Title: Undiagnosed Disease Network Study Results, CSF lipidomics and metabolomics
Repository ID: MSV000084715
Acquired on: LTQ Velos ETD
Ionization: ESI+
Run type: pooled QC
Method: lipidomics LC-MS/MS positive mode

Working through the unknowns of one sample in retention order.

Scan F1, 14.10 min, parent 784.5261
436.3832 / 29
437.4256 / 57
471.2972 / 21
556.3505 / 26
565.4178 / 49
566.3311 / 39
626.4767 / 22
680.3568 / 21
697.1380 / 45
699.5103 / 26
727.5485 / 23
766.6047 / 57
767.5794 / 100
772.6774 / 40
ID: Ion formula probably C48H70N3O6+. Another ion of the same compound would help confirm this.

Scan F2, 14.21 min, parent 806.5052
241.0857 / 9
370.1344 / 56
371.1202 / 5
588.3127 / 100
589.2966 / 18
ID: Ion formula probably C48H69N3NaO6+. A better scan would help confirm this.

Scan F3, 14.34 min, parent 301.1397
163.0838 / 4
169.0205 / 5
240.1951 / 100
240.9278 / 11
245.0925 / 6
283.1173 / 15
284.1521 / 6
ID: Ion formula probably C16H22NaO4+. A better scan would help confirm this.

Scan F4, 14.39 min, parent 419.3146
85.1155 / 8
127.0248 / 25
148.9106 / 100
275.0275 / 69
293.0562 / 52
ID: Ion formula probably C26H43O4+. Some main peaks are unassigned, so the spectrum may be mixed.

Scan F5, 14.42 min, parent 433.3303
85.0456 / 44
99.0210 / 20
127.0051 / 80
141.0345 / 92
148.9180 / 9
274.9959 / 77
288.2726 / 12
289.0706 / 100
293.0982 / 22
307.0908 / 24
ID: Ion formula probably C27H45O4+. A better scan would help confirm this. Some main peaks are unassigned, so the spectrum may be mixed.

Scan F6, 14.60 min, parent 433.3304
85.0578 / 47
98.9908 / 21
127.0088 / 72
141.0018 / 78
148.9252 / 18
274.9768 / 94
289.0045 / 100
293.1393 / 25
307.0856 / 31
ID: Ion formula probably C27H45O4+. A better scan would help confirm this. Some main peaks are unassigned, so the spectrum may be mixed.

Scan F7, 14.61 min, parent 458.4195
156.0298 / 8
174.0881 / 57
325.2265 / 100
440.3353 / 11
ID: The ion is C27H56NO4+. A better scan would help confirm this.

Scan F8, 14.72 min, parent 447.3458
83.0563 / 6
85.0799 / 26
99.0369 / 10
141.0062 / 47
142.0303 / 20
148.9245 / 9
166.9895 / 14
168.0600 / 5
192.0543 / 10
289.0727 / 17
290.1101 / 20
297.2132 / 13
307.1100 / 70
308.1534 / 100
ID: Ion formula probably C28H47O4+. A better scan would help confirm this. Some main peaks are unassigned, so the spectrum may be mixed.

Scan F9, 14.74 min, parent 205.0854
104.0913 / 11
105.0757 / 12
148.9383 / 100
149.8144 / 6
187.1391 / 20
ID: Ion formula probably C12H13O3+. A better scan would help confirm this. Some main peaks are unassigned, so the spectrum may be mixed.

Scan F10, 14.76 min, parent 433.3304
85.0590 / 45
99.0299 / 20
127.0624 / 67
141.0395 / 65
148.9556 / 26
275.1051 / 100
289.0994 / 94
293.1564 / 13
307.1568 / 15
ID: Ion formula probably C27H45O4+. A better scan would help confirm this. Some main peaks are unassigned, so the spectrum may be mixed.

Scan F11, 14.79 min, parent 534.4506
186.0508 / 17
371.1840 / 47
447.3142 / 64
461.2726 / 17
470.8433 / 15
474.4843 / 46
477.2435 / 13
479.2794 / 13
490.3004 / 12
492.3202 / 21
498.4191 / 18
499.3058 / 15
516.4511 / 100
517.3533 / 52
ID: Ion formula probably C33H60NO4+. A better scan would help confirm this. Some main peaks are unassigned, so the spectrum may be mixed.

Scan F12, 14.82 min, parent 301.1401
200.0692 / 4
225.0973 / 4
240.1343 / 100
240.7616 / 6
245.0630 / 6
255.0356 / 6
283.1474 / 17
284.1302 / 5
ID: Ion formula probably C16H22NaO4+.

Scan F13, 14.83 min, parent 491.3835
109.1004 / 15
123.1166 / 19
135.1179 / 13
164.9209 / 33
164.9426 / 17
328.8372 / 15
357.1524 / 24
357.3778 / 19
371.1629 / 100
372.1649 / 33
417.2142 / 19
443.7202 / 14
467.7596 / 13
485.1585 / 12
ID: Small ions: 123.1166 C9H15+, 109.1004 C8H13+.

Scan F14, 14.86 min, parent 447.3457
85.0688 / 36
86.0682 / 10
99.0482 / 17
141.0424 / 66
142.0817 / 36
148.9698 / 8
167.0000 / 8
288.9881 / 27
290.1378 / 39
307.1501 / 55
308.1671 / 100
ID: Ion formula probably C28H47O4+. A better scan would help confirm this. Some main peaks are unassigned, so the spectrum may be mixed.

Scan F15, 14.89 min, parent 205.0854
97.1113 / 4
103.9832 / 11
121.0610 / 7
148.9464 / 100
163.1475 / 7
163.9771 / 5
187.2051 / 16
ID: Ion formula probably C12H13O3+. A better scan would help confirm this. Some main peaks are unassigned, so the spectrum may be mixed.

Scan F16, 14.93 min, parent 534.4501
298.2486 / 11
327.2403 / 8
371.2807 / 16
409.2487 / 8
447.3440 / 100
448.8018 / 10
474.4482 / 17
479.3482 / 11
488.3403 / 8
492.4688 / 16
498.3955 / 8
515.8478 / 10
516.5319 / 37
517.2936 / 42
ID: Ion formula probably C33H60NO4+. A better scan would help confirm this.

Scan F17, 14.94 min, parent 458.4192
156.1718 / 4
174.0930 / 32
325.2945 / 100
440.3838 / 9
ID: Ion formula probably C27H56NO4+. A better scan would help confirm this.

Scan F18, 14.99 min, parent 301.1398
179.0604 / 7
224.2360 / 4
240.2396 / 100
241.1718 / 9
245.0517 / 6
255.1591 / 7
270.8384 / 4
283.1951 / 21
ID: Ion formula probably C16H22NaO4+. A better scan would help confirm this.

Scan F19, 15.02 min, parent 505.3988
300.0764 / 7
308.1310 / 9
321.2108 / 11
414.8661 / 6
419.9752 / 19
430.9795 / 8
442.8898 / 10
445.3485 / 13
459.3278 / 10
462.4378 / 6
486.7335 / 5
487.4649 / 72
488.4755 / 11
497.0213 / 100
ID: Ion formula probably C30H53N2O4+. A better scan would help confirm this. Some main peaks are unassigned, so the spectrum may be mixed.

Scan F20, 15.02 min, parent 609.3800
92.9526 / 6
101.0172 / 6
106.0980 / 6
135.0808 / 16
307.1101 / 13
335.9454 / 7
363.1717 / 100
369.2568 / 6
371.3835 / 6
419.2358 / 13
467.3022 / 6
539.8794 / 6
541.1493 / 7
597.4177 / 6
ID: Small ions: 135.0808 C9H11O+, 106.0980 C3H12N3O+.

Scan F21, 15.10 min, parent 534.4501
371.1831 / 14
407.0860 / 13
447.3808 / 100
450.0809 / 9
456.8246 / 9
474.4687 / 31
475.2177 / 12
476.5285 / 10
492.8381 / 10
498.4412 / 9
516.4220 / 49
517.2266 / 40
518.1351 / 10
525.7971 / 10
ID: Ion formula probably C33H60NO4+.

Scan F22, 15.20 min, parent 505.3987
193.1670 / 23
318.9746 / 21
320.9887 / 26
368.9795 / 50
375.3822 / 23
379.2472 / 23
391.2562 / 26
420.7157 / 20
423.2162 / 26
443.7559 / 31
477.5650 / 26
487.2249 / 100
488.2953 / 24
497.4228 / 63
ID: Ion formula probably C30H53N2O4+. A better scan would help confirm this. Some main peaks are unassigned, so the spectrum may be mixed.

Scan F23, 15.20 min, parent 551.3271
383.1404 / 28 "C22H24O4P+"
439.2029 / 100 "C26H32O4P+"
495.2654 / 16 "C30H40O4P+ (loss of C4H8)"
ID: Tentatively bis(2,4-ditert-butylphenyl) phenyl phosphate, CC(C)(C)c1ccc(OP(=O)(Oc2ccccc2)Oc2ccc(C(C)(C)C)cc2C(C)(C)C)c(C(C)(C)C)c1 (C34H47O4P, [M+H]+). Likely class: Organic phosphoric acids and derivatives.
Structure candidates for C34H47O4P [M+H]+, most likely first: bis(2,4-ditert-butylphenyl) phenyl phosphate, CC(C)(C)c1ccc(OP(=O)(Oc2ccccc2)Oc2ccc(C(C)(C)C)cc2C(C)(C)C)c(C(C)(C)C)c1, p=0.55 | none of these, p=0.45

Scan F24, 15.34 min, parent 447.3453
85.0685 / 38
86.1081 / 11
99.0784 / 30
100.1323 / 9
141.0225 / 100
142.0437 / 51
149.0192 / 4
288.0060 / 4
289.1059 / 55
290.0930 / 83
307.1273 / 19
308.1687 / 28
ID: Ion formula probably C28H47O4+. A better scan would help confirm this. Some main peaks are unassigned, so the spectrum may be mixed.

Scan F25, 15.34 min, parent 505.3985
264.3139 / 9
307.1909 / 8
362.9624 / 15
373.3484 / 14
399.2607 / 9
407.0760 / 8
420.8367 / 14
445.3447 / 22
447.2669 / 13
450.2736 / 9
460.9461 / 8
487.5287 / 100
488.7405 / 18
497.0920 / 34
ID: Ion formula probably C30H53N2O4+. A better scan would help confirm this. Some main peaks are unassigned, so the spectrum may be mixed.

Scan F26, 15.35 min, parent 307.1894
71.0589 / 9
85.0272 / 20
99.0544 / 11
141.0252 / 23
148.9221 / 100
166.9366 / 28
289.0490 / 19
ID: The ion is C18H27O4+. A better scan would help confirm this. Some main peaks are unassigned, so the spectrum may be mixed.

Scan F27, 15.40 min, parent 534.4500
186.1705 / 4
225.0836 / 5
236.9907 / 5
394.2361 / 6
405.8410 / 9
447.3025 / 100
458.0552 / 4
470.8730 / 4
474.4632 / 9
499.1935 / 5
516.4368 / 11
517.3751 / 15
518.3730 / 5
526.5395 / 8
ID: Ion formula probably C33H60NO4+. A better scan would help confirm this. Some main peaks are unassigned, so the spectrum may be mixed.

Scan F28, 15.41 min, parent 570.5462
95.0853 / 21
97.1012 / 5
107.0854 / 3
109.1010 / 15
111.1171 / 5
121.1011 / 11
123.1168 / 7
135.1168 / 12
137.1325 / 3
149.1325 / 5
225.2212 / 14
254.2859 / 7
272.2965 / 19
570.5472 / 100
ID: Small ions: 149.1325 C11H17+, 137.1325 C10H17+, 135.1168 C10H15+, 123.1168 C9H15+, 121.1011 C9H13+, 111.1171 C8H15+, 109.1010 C8H13+, 107.0854 C8H11+, 97.1012 C7H13+, 95.0853 C7H11+.

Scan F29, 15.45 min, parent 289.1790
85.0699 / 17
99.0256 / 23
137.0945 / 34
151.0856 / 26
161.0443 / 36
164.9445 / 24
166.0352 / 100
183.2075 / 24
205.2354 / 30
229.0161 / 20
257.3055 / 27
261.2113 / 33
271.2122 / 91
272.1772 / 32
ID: The ion is C18H25O3+. A better scan would help confirm this. Some main peaks are unassigned, so the spectrum may be mixed.
